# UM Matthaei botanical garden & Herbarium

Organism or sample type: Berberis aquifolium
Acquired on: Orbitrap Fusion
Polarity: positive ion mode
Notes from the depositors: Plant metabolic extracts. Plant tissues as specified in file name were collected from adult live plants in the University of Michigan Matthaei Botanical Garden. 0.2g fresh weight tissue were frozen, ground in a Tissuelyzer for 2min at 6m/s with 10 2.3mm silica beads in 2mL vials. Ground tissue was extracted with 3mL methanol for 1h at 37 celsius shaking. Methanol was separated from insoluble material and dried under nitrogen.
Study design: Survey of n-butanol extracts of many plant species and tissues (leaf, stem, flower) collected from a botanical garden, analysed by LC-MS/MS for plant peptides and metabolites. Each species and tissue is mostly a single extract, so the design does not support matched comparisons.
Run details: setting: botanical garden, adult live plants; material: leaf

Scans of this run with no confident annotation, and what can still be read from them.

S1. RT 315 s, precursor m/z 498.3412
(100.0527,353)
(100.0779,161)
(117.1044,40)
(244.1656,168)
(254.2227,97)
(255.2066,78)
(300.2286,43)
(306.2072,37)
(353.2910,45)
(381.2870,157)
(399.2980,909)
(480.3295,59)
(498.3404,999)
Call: No annotation.

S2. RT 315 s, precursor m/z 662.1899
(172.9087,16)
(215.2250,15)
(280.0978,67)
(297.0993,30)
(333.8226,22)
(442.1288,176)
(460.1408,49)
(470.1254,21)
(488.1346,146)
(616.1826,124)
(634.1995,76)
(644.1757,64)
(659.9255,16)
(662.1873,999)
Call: Ranked ion formulas (unconfirmed): C34H32NO13+, score 0.46.

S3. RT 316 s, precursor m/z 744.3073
(167.0711,42) <C9H11O3+>
(284.1043,83)
(295.0970,205) <C18H15O4+>
(296.1045,999) <C18H16O4+•>
(383.2985,50)
(397.1884,43)
(438.3170,44)
(467.7118,42)
(582.2023,353) <C23H36NO16+ (C11H14O lost)>
(686.8718,51)
Call: The ion is C34H50NO17+. A better scan would help confirm this.

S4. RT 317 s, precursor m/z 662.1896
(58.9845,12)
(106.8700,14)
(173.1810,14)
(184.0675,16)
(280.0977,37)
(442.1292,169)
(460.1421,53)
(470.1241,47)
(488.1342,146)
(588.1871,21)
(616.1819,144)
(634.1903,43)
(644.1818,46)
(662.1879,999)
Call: Ranked ion formulas (unconfirmed): C34H32NO13+, score 0.59. Assuming C34H32NO13+: fragments: 634.1903 C33H32NO12+, 616.1819 C33H30NO11+, 588.1871 C32H30NO10+, 488.1342 C27H22NO8+, 470.1241 C27H20NO7+, 460.1421 C26H22NO7+, 442.1292 C26H20NO6+, 280.0977 C17H14NO3+. Precursor loses H2O to 644.1818.

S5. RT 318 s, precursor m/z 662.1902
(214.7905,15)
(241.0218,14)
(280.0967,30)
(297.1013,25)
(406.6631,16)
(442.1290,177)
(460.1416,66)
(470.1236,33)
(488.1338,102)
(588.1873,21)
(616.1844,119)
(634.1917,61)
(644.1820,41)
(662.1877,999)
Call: Ranked ion formulas (unconfirmed): C34H33ClN3O9+, score 0.13. Precursor loses H2O to 644.1820, CH2O2 to 616.1844.

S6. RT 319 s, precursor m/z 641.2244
(167.0705,206) <C9H11O3+>
(173.0599,97) <C11H9O2+>
(181.0497,363) <C9H9O4+>
(233.0808,149) <C13H13O4+>
(234.0883,76) <C13H14O4+•>
(235.0968,102) <C13H15O4+>
(357.1342,99) <C20H21O6+>
(385.1284,435) <C21H21O7+>
(387.1447,69) <C21H23O7+>
(415.1374,96) <C22H23O8+>
(416.1461,167) <C22H24O8+•>
(417.1554,241) <C22H25O8+>
(611.2145,67) <C32H35O12+ (CH2O lost)>
(641.2225,999) <precursor>
Call: Best ion formula, uncertain: C33H37O13+.

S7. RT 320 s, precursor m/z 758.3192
(58.0660,122)
(181.0494,56) <C9H9O4+>
(281.0808,42) <C17H13O4+>
(295.0971,233) <C18H15O4+>
(296.1046,999) <C18H16O4+•>
(758.3188,262) <precursor>
Call: Best ion formula, uncertain: C35H52NO17+. A better scan would help confirm this.

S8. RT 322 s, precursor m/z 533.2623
(85.0290,554) <C4H5O2+>
(97.0286,119) <C5H5O2+>
(127.0394,199) <C6H7O3+>
(133.1014,213) <C10H13+>
(135.0807,222) <C9H11O+>
(145.0498,459) <C6H9O4+>
(165.1277,216) <C11H17O+>
(167.0698,142) <C9H11O3+>
(181.0495,169) <C9H9O4+>
(191.1433,999) <C13H19O+>
(209.1178,163) <C12H17O3+>
(209.1540,202) <C13H21O2+>
(371.1508,112)
(533.2643,369) <precursor>
Call: The ion is C25H41O12+. A better scan would help confirm this.

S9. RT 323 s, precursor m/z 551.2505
(135.0806,296) <C9H11O+>
(161.0967,71) <C11H13O+>
(173.0963,200) <C12H13O+>
(181.0497,194) <C9H9O4+>
(191.1071,109) <C12H15O2+>
(209.1174,999) <C12H17O3+>
(365.1616,45) <C19H25O7+ (C9H14O4 lost)>
(383.1704,54) <C19H27O8+ (C9H12O3 lost)>
Call: C28H39O11+; most likely C28H38O11 as [M+H]+. No structure assigned. A better scan would help confirm this.
Chance of each structure for C28H38O11 [M+H]+: COc1cc(C(=O)OCC2OC(OC(C)C=CC3C(C)=CC(=O)CC3(C)C)C(O)C(O)C2O)cc(OC)c1O (in silico) (0.20) | other (0.80)

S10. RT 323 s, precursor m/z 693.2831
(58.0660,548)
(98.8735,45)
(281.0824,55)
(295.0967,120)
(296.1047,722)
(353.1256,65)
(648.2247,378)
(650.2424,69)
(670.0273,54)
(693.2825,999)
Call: Ranked ion formulas (unconfirmed): C28H45N4O16+, score 0.11. Precursor loses C2H7N to 648.2247. By mass alone: 58.0660 C3H8N+.

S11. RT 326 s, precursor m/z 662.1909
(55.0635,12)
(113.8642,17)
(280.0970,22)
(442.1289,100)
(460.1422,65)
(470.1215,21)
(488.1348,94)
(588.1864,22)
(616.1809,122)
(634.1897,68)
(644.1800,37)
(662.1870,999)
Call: Precursor loses H2O to 644.1800.

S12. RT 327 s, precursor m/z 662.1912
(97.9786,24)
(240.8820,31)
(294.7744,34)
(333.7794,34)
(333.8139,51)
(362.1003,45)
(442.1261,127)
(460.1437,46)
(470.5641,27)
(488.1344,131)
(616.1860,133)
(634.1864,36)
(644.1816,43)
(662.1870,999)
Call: Precursor loses H2O to 644.1816, CH2O2 to 616.1860.

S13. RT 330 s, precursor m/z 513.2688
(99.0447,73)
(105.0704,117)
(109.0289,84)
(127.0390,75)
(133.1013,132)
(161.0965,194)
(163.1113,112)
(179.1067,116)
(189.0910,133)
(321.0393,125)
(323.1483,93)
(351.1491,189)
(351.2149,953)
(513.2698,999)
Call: Best ion formula, uncertain: C26H41O10+. This ion alone may not settle the call.

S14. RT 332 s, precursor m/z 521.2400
(107.0860,52) <C8H11+>
(133.1014,445) <C10H13+>
(137.0963,195) <C9H13O+>
(149.1326,51) <C11H17+>
(151.0392,999) <C8H7O3+>
(169.0501,217) <C8H9O4+>
(191.1432,282) <C13H19O+>
(295.0814,100) <C14H15O7+>
(313.0916,112) <C14H17O8+>
Call: C27H37O10+; most likely C27H36O10 as [M+H]+. No structure assigned. Likely class: Tannins.
Chance of each structure for C27H36O10 [M+H]+: COc1cc(C(=O)OCC2OC(OC(C)C=CC3C(C)=CC(=O)CC3(C)C)C(O)C(O)C2O)ccc1O (in silico) (0.16) | other (0.84)

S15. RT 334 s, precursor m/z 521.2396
(107.0860,59) <C8H11+>
(133.1015,391) <C10H13+>
(137.0601,48) <C8H9O2+>
(137.0961,168) <C9H13O+>
(151.0391,999) <C8H7O3+>
(163.0755,51) <C10H11O2+>
(169.0504,204) <C8H9O4+>
(191.1437,209) <C13H19O+>
(295.0820,88) <C14H15O7+>
(313.0930,115) <C14H17O8+>
(506.6604,53)
Call: C27H37O10+; most likely C27H36O10 as [M+H]+. No structure assigned. Likely class: Tannins.
Chance of each structure for C27H36O10 [M+H]+: COc1cc(C(=O)OCC2OC(OC(C)C=CC3C(C)=CC(=O)CC3(C)C)C(O)C(O)C2O)ccc1O (in silico) (0.16) | other (0.84)
